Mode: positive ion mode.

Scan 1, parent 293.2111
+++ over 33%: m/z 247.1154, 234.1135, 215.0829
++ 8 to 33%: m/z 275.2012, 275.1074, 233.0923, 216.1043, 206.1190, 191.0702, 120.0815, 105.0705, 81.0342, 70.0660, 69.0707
Losses from the precursor: H2O to 275.2012. By mass alone: 105.0705 C8H9+, 81.0342 C5H5O+, 70.0660 C4H8N+, 69.0707 C5H9+. Commonly read as 70.0660 (proline immonium), though other structures fit. No confident formula. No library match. tR 8.9 min.

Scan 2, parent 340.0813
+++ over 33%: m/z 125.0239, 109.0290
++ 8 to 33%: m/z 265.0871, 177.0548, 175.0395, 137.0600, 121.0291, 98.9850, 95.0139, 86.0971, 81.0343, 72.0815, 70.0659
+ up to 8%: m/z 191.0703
By mass alone: 125.0239 C6H5O3+, 109.0290 C6H5O2+, 86.0971 C5H12N+, 81.0343 C5H5O+, 72.0815 C4H10N+, 70.0659 C4H8N+. Commonly read as 86.0971 (leucine or isoleucine immonium), 70.0659 (proline immonium), though other structures fit. No confident formula. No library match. tR 8.9 min.

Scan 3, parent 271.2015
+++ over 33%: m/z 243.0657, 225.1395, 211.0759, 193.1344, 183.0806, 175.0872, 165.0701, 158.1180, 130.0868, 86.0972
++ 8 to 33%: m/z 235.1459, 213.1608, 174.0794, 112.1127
Tentative composition C14H27N2O3+. The call may need more than this one scan. tR 8.9 min.

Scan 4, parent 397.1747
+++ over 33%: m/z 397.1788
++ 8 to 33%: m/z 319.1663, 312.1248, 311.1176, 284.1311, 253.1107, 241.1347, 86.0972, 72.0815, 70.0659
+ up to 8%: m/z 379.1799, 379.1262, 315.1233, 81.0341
By mass alone: 86.0972 C5H12N+, 81.0341 C5H5O+, 72.0815 C4H10N+, 70.0659 C4H8N+. Commonly read as 86.0972 (leucine or isoleucine immonium), 70.0659 (proline immonium), though other structures fit. Tentative formulas, best first: C22H25N2O5+ 0.15. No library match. tR 8.9 min.

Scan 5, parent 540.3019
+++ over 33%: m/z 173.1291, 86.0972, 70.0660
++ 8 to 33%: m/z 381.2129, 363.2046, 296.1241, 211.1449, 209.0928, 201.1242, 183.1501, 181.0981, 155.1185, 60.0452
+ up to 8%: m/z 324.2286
Ion C25H42N5O8+, likely [M+H]+ of C25H41N5O8; structure open. Estimated probability 0.86. tR 8.9 min.
Assigned peaks: 363.2046 C18H27N4O4+ (C7H15NO4 lost) | 324.2286 C17H30N3O3+ | 211.1449 C11H19N2O2+ | 209.0928 C10H13N2O3+ | 201.1242 C9H17N2O3+ | 183.1501 C10H19N2O+ | 181.0981 C9H13N2O2+ | 173.1291 C8H17N2O2+ | 155.1185 C8H15N2O+ | 86.0972 C5H12N+ | 70.0660 C4H8N+ | 60.0452 C2H6NO+

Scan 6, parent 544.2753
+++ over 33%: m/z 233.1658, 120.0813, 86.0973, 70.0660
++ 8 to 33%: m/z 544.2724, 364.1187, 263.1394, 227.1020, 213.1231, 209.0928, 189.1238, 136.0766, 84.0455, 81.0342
By mass alone: 136.0766 C8H10NO+, 120.0813 C8H10N+, 86.0973 C5H12N+, 81.0342 C5H5O+, 70.0660 C4H8N+. Commonly read as 120.0813 (phenylalanine immonium), 86.0973 (leucine or isoleucine immonium), 70.0660 (proline immonium), though other structures fit. No confident formula. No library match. tR 8.9 min.

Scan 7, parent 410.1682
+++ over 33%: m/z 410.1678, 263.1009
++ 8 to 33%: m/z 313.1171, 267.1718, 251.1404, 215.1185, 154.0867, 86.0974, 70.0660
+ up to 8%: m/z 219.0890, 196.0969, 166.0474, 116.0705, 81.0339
By mass alone: 154.0867 C8H12NO2+, 116.0705 C5H10NO2+, 86.0974 C5H12N+, 81.0339 C5H5O+, 70.0660 C4H8N+. Commonly read as 86.0974 (leucine or isoleucine immonium), 70.0660 (proline immonium), though other structures fit. No confident formula. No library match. tR 8.9 min.

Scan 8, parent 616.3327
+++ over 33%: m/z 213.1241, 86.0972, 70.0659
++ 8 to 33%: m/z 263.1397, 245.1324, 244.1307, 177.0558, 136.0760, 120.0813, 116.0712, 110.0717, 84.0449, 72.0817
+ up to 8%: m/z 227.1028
By mass alone: 136.0760 C8H10NO+, 120.0813 C8H10N+, 116.0712 C5H10NO2+, 110.0717 C5H8N3+, 86.0972 C5H12N+, 84.0449 C4H6NO+, 70.0659 C4H8N+. Commonly read as 136.0760 (tyrosine immonium), 120.0813 (phenylalanine immonium), 86.0972 (leucine or isoleucine immonium), though other structures fit. No confident formula. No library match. tR 9.0 min.

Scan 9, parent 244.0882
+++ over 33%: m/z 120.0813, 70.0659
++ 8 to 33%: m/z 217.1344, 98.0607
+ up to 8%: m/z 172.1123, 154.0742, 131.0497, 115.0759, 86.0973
Tentative formulas, best first: C15H15ClN+ 0.70. Under C15H15ClN+: fragment formulas: 120.0813 C8H10N+, 70.0659 C4H8N+. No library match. tR 9.0 min.

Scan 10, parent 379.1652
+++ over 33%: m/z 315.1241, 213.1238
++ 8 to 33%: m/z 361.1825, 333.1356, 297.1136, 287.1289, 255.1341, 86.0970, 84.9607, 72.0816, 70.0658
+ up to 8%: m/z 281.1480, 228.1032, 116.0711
By mass alone: 116.0711 C5H10NO2+, 86.0970 C5H12N+, 72.0816 C4H10N+, 70.0658 C4H8N+. No confident formula. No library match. tR 9.0 min.

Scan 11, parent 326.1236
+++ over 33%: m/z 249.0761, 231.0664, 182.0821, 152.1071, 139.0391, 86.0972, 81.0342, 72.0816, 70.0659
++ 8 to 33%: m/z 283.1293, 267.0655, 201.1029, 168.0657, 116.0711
Tentative composition C15H20NO7+. This ion alone may not settle the call. Estimated probability 0.72. tR 9.0 min.
Assigned peaks: 249.0761 C13H13O5+ (C2H7NO2 lost) | 231.0664 C13H11O4+ (C2H9NO3 lost) | 182.0821 C9H12NO3+ (C6H8O4 lost) | 168.0657 C8H10NO3+ (C7H10O4 lost) | 152.1071 C9H14NO+ (C6H6O6 lost) | 139.0391 C7H7O3+ (C8H13NO4 lost) | 116.0711 C5H10NO2+ | 86.0972 C5H12N+ | 81.0342 C5H5O+ | 72.0816 C4H10N+ | 70.0659 C4H8N+

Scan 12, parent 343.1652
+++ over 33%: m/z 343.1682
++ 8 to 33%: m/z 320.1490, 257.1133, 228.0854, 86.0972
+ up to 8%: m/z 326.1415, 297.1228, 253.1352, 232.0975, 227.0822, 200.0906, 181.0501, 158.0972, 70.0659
Tentative composition C19H23N2O4+. Estimated probability 0.66. tR 9.0 min.
Assigned peaks: 343.1682 C19H23N2O4+ (precursor) | 253.1352 C16H17N2O+ (C3H6O3 lost) | 232.0975 C13H14NO3+ (C6H9NO lost) | 227.0822 C13H11N2O2+ (C6H12O2 lost) | 181.0501 C9H9O4+ (C10H14N2 lost) | 158.0972 C11H12N+ (C8H11NO4 lost) | 86.0972 C5H12N+ | 70.0659 C4H8N+

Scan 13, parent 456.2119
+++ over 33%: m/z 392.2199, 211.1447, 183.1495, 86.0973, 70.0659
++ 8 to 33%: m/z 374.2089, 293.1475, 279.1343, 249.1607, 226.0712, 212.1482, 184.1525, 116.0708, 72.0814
By mass alone: 116.0708 C5H10NO2+, 86.0973 C5H12N+, 72.0814 C4H10N+, 70.0659 C4H8N+. Commonly read as 86.0973 (leucine or isoleucine immonium), 70.0659 (proline immonium), though other structures fit. No confident formula. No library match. tR 9.0 min.

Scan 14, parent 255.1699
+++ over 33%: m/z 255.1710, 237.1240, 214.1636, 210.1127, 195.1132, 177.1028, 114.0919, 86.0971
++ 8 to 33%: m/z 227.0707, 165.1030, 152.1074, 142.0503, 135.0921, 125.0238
Losses from the precursor: C2H7N to 210.1127. By mass alone: 165.1030 C9H13N2O+, 152.1074 C9H14NO+, 142.0503 C6H8NO3+, 135.0921 C8H11N2+, 125.0238 C6H5O3+, 114.0919 C6H12NO+, 86.0971 C5H12N+. Commonly read as 86.0971 (leucine or isoleucine immonium), though other structures fit. No confident formula. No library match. tR 9.0 min.

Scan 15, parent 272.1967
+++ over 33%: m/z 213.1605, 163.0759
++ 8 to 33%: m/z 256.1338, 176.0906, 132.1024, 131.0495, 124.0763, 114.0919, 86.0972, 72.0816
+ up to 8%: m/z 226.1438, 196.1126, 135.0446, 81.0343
By mass alone: 132.1024 C6H14NO2+, 124.0763 C7H10NO+, 114.0919 C6H12NO+, 86.0972 C5H12N+, 81.0343 C5H5O+, 72.0816 C4H10N+. Commonly read as 86.0972 (leucine or isoleucine immonium), though other structures fit. Tentative formulas, best first: C13H26N3O3+ 0.09. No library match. tR 9.0 min.

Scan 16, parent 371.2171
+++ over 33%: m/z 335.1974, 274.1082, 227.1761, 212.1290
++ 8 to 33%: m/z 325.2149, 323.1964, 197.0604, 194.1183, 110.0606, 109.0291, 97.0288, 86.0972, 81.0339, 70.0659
Losses from the precursor: 2 H2O to 335.1974. By mass alone: 110.0606 C6H8NO+, 109.0291 C6H5O2+, 97.0288 C5H5O2+, 86.0972 C5H12N+, 81.0339 C5H5O+, 70.0659 C4H8N+. Commonly read as 86.0972 (leucine or isoleucine immonium), 70.0659 (proline immonium), though other structures fit. No confident formula. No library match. tR 9.0 min.

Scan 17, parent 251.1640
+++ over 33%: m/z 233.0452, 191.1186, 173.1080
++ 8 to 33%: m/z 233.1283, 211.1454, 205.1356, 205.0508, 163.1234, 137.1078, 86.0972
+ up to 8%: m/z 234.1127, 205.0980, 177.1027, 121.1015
By mass alone: 121.1015 C9H13+, 86.0972 C5H12N+. No confident formula. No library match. tR 9.0 min.

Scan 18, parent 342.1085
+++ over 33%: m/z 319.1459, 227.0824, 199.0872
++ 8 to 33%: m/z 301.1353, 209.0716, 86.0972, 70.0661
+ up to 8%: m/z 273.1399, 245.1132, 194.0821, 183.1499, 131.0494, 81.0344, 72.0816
By mass alone: 86.0972 C5H12N+, 72.0816 C4H10N+. No confident formula. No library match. tR 9.0 min.

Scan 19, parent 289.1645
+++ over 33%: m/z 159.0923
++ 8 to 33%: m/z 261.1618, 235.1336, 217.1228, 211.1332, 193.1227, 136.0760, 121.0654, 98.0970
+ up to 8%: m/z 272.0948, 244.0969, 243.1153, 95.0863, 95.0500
Losses from the precursor: 3 H2O to 235.1336. By mass alone: 136.0760 C8H10NO+, 121.0654 C8H9O+, 98.0970 C6H12N+, 95.0863 C7H11+, 95.0500 C6H7O+. No confident formula. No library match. tR 9.0 min.

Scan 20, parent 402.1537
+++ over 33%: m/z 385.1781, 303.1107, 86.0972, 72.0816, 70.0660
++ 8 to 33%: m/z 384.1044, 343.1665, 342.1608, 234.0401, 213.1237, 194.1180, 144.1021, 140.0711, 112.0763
By mass alone: 140.0711 C7H10NO2+, 112.0763 C6H10NO+, 86.0972 C5H12N+, 72.0816 C4H10N+, 70.0660 C4H8N+. Commonly read as 86.0972 (leucine or isoleucine immonium), 70.0660 (proline immonium), though other structures fit. No confident formula. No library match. tR 9.0 min.

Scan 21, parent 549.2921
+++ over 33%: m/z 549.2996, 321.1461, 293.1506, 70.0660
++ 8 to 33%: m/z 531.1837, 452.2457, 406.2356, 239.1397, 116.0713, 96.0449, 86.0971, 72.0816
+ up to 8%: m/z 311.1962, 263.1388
By mass alone: 116.0713 C5H10NO2+, 96.0449 C5H6NO+, 86.0971 C5H12N+, 72.0816 C4H10N+, 70.0660 C4H8N+. Commonly read as 86.0971 (leucine or isoleucine immonium), 70.0660 (proline immonium), though other structures fit. No confident formula. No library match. tR 9.0 min.

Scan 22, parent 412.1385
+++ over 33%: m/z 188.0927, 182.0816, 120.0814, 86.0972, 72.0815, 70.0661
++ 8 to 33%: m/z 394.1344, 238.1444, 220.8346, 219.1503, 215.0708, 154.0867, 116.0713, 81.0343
By mass alone: 154.0867 C8H12NO2+, 120.0814 C8H10N+, 116.0713 C5H10NO2+, 86.0972 C5H12N+, 81.0343 C5H5O+, 72.0815 C4H10N+. Commonly read as 120.0814 (phenylalanine immonium), 86.0972 (leucine or isoleucine immonium), though other structures fit. No confident formula. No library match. tR 9.0 min.

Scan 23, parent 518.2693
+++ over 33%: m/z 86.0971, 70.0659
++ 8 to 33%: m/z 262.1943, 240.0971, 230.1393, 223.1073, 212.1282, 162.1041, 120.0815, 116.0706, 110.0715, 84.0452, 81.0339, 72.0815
By mass alone: 120.0815 C8H10N+, 116.0706 C5H10NO2+, 110.0715 C5H8N3+, 86.0971 C5H12N+, 84.0452 C4H6NO+, 81.0339 C5H5O+, 72.0815 C4H10N+, 70.0659 C4H8N+. Commonly read as 120.0815 (phenylalanine immonium), 86.0971 (leucine or isoleucine immonium), 70.0659 (proline immonium), though other structures fit. No confident formula. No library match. tR 9.0 min.

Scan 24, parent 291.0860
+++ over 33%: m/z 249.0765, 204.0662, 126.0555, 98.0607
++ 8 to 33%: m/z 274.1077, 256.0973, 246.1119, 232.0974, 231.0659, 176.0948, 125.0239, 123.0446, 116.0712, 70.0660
Losses from the precursor: C2H2O to 249.0765, C2H4O2 to 231.0659. By mass alone: 126.0555 C6H8NO2+, 125.0239 C6H5O3+, 123.0446 C7H7O2+, 116.0712 C5H10NO2+, 98.0607 C5H8NO+, 70.0660 C4H8N+. No confident formula. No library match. tR 9.0 min.

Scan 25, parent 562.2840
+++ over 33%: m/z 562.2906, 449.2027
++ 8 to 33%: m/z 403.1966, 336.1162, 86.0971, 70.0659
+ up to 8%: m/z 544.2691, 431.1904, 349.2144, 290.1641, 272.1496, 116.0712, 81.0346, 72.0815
Ion C25H41N5NaO8+, likely [M+Na]+ of C25H41N5O8; structure open. This ion alone may not settle the call. Estimated probability 0.78. tR 9.0 min.
Assigned peaks: 562.2906 C25H41N5NaO8+ (precursor) | 449.2027 C19H30N4NaO7+ (C6H11NO lost) | 403.1966 C18H28N4NaO5+ (C7H13NO3 lost) | 336.1162 C10H18N5O8+ | 290.1641 C17H21N3Na+ | 116.0712 C5H10NO2+ | 86.0971 C5H12N+ | 81.0346 C5H5O+ | 72.0815 C4H10N+ | 70.0659 C4H8N+

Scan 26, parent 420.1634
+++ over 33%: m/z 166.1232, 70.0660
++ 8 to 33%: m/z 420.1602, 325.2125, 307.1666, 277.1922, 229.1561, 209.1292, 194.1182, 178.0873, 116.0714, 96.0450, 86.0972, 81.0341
By mass alone: 166.1232 C10H16NO+, 116.0714 C5H10NO2+, 96.0450 C5H6NO+, 86.0972 C5H12N+, 81.0341 C5H5O+, 70.0660 C4H8N+. Commonly read as 86.0972 (leucine or isoleucine immonium), 70.0660 (proline immonium), though other structures fit. No confident formula. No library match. tR 9.0 min.

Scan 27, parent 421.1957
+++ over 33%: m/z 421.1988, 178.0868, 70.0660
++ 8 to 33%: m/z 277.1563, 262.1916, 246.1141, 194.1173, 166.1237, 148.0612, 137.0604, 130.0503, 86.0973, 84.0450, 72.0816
By mass alone: 166.1237 C10H16NO+, 148.0612 C5H10NO4+, 137.0604 C8H9O2+, 130.0503 C5H8NO3+, 86.0973 C5H12N+, 84.0450 C4H6NO+, 72.0816 C4H10N+, 70.0660 C4H8N+. Commonly read as 86.0973 (leucine or isoleucine immonium), 70.0660 (proline immonium), though other structures fit. No confident formula. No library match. tR 9.0 min.

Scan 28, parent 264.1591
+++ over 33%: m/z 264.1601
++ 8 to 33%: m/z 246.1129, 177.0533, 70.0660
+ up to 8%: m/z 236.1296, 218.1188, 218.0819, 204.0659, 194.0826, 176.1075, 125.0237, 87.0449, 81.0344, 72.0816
Ion C15H22NO3+, likely [M+H]+ of C15H21NO3; structure open. Estimated probability 0.78. tR 9.0 min.
Assigned peaks: 264.1601 C15H22NO3+ (precursor) | 236.1296 C13H18NO3+ (C2H4 lost) | 218.1188 C13H16NO2+ (C2H6O lost) | 194.0826 C10H12NO3+ (C5H10 lost) | 176.1075 C11H14NO+ (C4H8O2 lost) | 125.0237 C6H5O3+ (C9H17N lost) | 87.0449 C4H7O2+ (C11H15NO lost) | 81.0344 C5H5O+ (C10H17NO2 lost) | 72.0816 C4H10N+ (C11H12O3 lost) | 70.0660 C4H8N+ (C11H14O3 lost)

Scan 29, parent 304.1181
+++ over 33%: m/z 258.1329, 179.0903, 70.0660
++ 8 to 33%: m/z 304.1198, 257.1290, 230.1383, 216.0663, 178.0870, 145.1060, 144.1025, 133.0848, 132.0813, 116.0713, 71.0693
By mass alone: 144.1025 C7H14NO2+, 132.0813 C9H10N+, 116.0713 C5H10NO2+, 70.0660 C4H8N+. Commonly read as 70.0660 (proline immonium), though other structures fit. No confident formula. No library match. tR 9.0 min.

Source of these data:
Source given for the study: cereal vinegar sediment (food)
MS platform: Q Exactive HF-X
Preparation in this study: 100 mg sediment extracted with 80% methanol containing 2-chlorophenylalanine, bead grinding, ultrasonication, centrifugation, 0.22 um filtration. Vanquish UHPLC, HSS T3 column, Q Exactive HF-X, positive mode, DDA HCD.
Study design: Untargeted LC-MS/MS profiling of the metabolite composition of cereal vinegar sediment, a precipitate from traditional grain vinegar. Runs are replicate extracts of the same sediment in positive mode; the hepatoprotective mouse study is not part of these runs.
Extract: 80% methanol
Method: positive mode, HSS T3, Q Exactive HF-X
Material: cereal vinegar sediment
Dataset: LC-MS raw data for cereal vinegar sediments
Keywords: cereal vinegar sediment, LC-MS
MassIVE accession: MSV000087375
